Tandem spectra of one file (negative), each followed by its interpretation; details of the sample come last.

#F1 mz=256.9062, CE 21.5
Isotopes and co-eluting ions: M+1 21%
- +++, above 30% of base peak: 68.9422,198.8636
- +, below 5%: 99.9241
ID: Reads as inorganic or metal-containing ion. It comes off at 8.3 min.

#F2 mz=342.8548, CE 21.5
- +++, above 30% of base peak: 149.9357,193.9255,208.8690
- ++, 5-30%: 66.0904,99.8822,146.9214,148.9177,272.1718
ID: Reads as inorganic or metal-containing ion. It comes off at 8.3 min.

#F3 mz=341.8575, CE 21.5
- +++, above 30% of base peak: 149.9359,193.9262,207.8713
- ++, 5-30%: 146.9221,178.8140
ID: Reads as inorganic or metal-containing ion. It comes off at 8.3 min.

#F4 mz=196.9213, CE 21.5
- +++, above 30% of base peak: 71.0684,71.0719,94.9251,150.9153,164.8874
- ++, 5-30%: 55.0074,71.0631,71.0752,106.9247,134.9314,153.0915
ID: Reads as inorganic or metal-containing ion. It comes off at 8.3 min.

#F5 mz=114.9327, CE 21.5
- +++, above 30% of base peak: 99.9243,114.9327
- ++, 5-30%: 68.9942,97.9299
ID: Reads as inorganic or metal-containing ion. A better scan would help confirm this. It comes off at 8.3 min.

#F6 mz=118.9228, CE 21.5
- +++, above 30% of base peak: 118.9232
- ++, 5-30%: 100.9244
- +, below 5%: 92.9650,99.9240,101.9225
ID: Reads as inorganic or metal-containing ion. The spectrum may be mixed. It comes off at 8.3 min.

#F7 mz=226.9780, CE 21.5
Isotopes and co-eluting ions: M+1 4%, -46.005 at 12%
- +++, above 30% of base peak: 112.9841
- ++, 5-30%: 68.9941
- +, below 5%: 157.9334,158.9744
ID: Reads as inorganic or metal-containing ion. A better scan would help confirm this. It comes off at 8.3 min.

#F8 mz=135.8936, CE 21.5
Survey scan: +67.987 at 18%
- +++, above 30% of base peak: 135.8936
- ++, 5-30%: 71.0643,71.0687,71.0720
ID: Reads as inorganic or metal-containing ion. A better scan would help confirm this. It comes off at 8.3 min.

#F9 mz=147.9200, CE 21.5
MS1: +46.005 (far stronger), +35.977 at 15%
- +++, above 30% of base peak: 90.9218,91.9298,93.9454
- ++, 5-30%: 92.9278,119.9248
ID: Reads as inorganic or metal-containing ion. It comes off at 8.4 min.

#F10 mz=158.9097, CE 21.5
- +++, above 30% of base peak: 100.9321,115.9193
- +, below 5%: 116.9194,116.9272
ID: Reads as inorganic or metal-containing ion. The spectrum may be mixed. It comes off at 8.4 min.

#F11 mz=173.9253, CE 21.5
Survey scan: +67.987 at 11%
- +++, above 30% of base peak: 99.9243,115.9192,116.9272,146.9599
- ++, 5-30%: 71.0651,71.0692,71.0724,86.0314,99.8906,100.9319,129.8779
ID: Reads as inorganic or metal-containing ion. It comes off at 8.4 min.

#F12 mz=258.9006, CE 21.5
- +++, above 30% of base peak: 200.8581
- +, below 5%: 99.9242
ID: Reads as inorganic or metal-containing ion. A better scan would help confirm this. It comes off at 8.4 min.

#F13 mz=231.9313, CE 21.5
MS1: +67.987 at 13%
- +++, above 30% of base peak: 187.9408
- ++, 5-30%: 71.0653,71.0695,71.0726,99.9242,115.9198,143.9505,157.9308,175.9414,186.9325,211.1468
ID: Reads as inorganic or metal-containing ion. It comes off at 8.4 min.

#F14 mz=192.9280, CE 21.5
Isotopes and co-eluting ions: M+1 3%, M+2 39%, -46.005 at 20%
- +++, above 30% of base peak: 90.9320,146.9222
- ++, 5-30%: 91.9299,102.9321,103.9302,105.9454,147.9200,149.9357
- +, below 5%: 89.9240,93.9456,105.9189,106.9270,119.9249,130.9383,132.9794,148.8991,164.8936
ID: Reads as inorganic or metal-containing ion. It comes off at 8.4 min.

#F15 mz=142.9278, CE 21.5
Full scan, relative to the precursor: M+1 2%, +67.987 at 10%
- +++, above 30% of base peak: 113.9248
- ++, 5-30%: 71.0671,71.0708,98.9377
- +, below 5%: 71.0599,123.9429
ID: Reads as inorganic or metal-containing ion. It comes off at 8.4 min.

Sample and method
Organism: Solanum lycopersicum
Mass spectrometer: Thermo Q Exactive Plus Orbitrap
Sample: extract: isopropanol/chloroform/methanol lipid extraction; strain: Moneymaker; material: roots; treatment: control (no waterlogging); method: C30 reversed phase, negative mode
Dataset: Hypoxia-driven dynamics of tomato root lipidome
